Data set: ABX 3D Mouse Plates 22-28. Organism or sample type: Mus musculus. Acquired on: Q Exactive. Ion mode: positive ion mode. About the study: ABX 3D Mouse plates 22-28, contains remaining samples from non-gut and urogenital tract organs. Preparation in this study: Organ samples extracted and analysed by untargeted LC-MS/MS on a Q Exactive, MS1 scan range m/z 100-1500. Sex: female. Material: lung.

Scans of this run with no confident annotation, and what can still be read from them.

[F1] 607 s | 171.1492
Major, 30-100%: 171.150 [precursor] / 116.972 / 89.071 [C3H9N2O+ (loss of C6H10)] / 72.045 [C3H6NO+ (loss of C6H13N)] | Minor, 0-10%: 149.929 / 148.977 / 139.988 / 83.086 [C6H11+ (loss of C3H8N2O)] / 72.937
Annotation: [M+H]+ of C9H18N2O; best candidate, uncertain: 3-Cyclohexyl-1,1-dimethylurea, CN(C)C(=O)NC1CCCCC1. Confidence 0.58.
Possible structures for C9H18N2O [M+H]+ (probability): 3-Cyclohexyl-1,1-dimethylurea, CN(C)C(=O)NC1CCCCC1: 0.58; other: 0.42

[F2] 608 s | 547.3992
Major, 30-100%: 305.138 [C17H21O5+] / 193.013 [C9H5O5+] / 71.086 [C5H11+] | Moderate, 10-30%: 57.070 [C4H9+] | Minor, 0-10%: 306.142 / 113.133 [C8H17+]
Annotation: C33H55O6+; most likely C33H54O6 as [M+H]+. No structure assigned. Class: Benzene and substituted derivatives. Confidence 1.00.
Possible structures for C33H54O6 [M+H]+ (probability): Tris(2-ethylhexyl)trimellitate, CCCCC(CC)COC(=O)c1ccc(C(=O)OCC(CC)CCCC)c(C(=O)OCC(CC)CCCC)c1: 0.30; tris(6-methylheptyl) benzene-1,2,4-tricarboxylate, CC(C)CCCCCOC(=O)c1ccc(C(=O)OCCCCCC(C)C)c(C(=O)OCCCCCC(C)C)c1: 0.12; trioctyl benzene-1,2,4-tricarboxylate, CCCCCCCCOC(=O)c1ccc(C(=O)OCCCCCCCC)c(C(=O)OCCCCCCCC)c1: 0.11; tris(2-ethylhexyl) benzene-1,2,3-tricarboxylate, CCCCC(CC)COC(=O)c1cccc(C(=O)OCC(CC)CCCC)c1C(=O)OCC(CC)CCCC: 0.04; tris(6-methylheptyl) benzene-1,2,3-tricarboxylate, CC(C)CCCCCOC(=O)c1cccc(C(=O)OCCCCCC(C)C)c1C(=O)OCCCCCC(C)C: 0.04; other: 0.39

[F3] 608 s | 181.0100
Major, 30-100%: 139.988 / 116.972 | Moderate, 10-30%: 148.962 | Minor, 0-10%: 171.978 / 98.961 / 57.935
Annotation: Reads as inorganic or metal-containing ion. Confidence 0.80.

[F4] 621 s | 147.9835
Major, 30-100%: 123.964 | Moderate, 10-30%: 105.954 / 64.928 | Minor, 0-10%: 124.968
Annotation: Reads as inorganic or metal-containing ion. Confidence 0.80.

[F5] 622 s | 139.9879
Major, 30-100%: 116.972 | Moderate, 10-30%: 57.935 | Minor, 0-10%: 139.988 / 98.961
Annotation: Reads as inorganic or metal-containing ion. Confidence 0.80.

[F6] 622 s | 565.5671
Major, 30-100%: 310.310 [C20H40NO+] / 282.279 [C18H36NO+] / 281.295 [C18H37N2+] | Moderate, 10-30%: 327.336 [C20H43N2O+] / 309.327 [C20H41N2+] / 299.306 [C18H39N2O+] | Minor, 0-10%: 331.341
Annotation: Likely N-[2-(hexadecanoylamino)ethyl]octadecanamide, CCCCCCCCCCCCCCCCCC(=O)NCCNC(=O)CCCCCCCCCCCCCCC or a close isomer (C36H72N2O2, [M+H]+). Class: Fatty Acyls. Confidence 0.73.
Possible structures for C36H72N2O2 [M+H]+ (probability): N-[2-(hexadecanoylamino)ethyl]octadecanamide, CCCCCCCCCCCCCCCCCC(=O)NCCNC(=O)CCCCCCCCCCCCCCC: 0.73; other: 0.27

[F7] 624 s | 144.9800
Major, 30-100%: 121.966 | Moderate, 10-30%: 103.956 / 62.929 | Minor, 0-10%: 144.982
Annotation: Reads as inorganic or metal-containing ion. This scan alone may not settle the call. Confidence 0.78.

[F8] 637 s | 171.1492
Major, 30-100%: 171.149 [precursor] / 116.972 / 89.071 [C3H9N2O+ (loss of C6H10)] / 72.045 [C3H6NO+ (loss of C6H13N)] | Moderate, 10-30%: 83.086 [C6H11+ (loss of C3H8N2O)] | Minor, 0-10%: 139.988 / 131.003 / 120.023 / 61.063
Annotation: [M+H]+ of C9H18N2O; best candidate, uncertain: 3-Cyclohexyl-1,1-dimethylurea, CN(C)C(=O)NC1CCCCC1. Confidence 0.57.
Possible structures for C9H18N2O [M+H]+ (probability): 3-Cyclohexyl-1,1-dimethylurea, CN(C)C(=O)NC1CCCCC1: 0.57; other: 0.43

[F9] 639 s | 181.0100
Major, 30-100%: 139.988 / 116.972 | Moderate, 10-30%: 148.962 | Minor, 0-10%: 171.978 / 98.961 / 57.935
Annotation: Reads as inorganic or metal-containing ion. Confidence 0.80.

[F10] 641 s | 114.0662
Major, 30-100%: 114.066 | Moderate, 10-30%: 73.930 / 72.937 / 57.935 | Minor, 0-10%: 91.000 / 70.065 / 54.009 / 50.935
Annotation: Best ion formula, uncertain: C4H8N3O+. This scan alone may not settle the call.

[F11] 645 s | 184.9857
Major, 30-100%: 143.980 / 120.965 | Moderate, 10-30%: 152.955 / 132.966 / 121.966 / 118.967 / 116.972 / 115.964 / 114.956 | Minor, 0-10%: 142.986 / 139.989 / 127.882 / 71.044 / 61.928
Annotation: Reads as inorganic or metal-containing ion. Confidence 0.80.

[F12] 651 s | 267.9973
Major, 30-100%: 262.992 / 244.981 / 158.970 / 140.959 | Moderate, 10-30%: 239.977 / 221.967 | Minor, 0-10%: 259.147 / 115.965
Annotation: Reads as inorganic or metal-containing ion. Confidence 0.80.

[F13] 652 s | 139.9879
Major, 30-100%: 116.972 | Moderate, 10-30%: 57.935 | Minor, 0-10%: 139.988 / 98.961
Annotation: Reads as inorganic or metal-containing ion. Confidence 0.80.

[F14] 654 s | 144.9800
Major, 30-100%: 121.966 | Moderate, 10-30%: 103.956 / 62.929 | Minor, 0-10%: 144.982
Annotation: Reads as inorganic or metal-containing ion. This scan alone may not settle the call. Confidence 0.78.

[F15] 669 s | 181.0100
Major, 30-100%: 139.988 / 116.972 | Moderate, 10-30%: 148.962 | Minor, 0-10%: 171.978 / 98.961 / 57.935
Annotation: Reads as inorganic or metal-containing ion. Confidence 0.80.

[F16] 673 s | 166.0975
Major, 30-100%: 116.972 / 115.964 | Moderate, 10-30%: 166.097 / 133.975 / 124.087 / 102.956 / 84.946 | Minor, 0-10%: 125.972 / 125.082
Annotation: Ion formula C8H12N3O+; adduct and structure open. This scan alone may not settle the call. Some main peaks are unassigned, so the spectrum may be mixed.

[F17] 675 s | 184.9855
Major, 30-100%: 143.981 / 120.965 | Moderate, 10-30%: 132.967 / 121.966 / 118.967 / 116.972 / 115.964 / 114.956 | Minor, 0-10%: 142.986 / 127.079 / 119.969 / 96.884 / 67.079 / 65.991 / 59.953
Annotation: Reads as inorganic or metal-containing ion. Confidence 0.80.

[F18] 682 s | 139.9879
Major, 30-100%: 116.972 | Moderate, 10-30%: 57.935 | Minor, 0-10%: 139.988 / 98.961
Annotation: Reads as inorganic or metal-containing ion. Confidence 0.80.

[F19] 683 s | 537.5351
Major, 30-100%: 282.279 [C18H36NO+] | Moderate, 10-30%: 299.306 [C18H39N2O+] / 281.295 [C18H37N2+] | Minor, 0-10%: 283.284
Annotation: [M+H]+ of C34H68N2O2; a weak lead is N-[2-(hexadecanoylamino)ethyl]hexadecanamide, CCCCCCCCCCCCCCCC(=O)NCCNC(=O)CCCCCCCCCCCCCCC or something close to it. Class: Fatty Acyls. Confidence 0.68.
Possible structures for C34H68N2O2 [M+H]+ (probability): N-[2-(hexadecanoylamino)ethyl]hexadecanamide, CCCCCCCCCCCCCCCC(=O)NCCNC(=O)CCCCCCCCCCCCCCC: 0.68; other: 0.32

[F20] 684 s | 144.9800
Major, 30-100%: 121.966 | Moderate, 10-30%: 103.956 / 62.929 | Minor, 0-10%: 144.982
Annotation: Reads as inorganic or metal-containing ion. This scan alone may not settle the call. Confidence 0.78.

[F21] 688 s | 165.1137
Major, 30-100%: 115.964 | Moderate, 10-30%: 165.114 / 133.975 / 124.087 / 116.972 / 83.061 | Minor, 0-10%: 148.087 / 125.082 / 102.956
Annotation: Best ion formula, uncertain: C8H13N4+. This scan alone may not settle the call. Some main peaks are unassigned, so the spectrum may be mixed.

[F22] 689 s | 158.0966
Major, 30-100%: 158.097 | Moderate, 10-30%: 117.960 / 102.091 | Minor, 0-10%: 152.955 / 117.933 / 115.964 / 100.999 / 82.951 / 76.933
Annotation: Reads as inorganic or metal-containing ion. This scan alone may not settle the call. Confidence 0.78.

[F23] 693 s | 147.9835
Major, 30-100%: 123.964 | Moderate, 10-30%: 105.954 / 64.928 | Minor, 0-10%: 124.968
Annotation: Reads as inorganic or metal-containing ion. Confidence 0.80.

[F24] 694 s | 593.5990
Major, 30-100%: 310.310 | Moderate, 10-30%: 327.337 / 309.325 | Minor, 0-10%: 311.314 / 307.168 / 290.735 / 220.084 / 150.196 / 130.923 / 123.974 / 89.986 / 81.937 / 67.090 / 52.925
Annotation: Tentative formulas, best first: C38H77N2O2+ 0.59. Top candidate: [M+H]+ of C38H76N2O2. Assuming C38H77N2O2+: peaks explained: 327.337 C20H43N2O+, 310.310 C20H40NO+, 309.325 C20H41N2+.

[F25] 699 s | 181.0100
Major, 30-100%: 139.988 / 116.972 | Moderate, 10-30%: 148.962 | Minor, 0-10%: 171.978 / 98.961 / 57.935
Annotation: Reads as inorganic or metal-containing ion. Confidence 0.80.
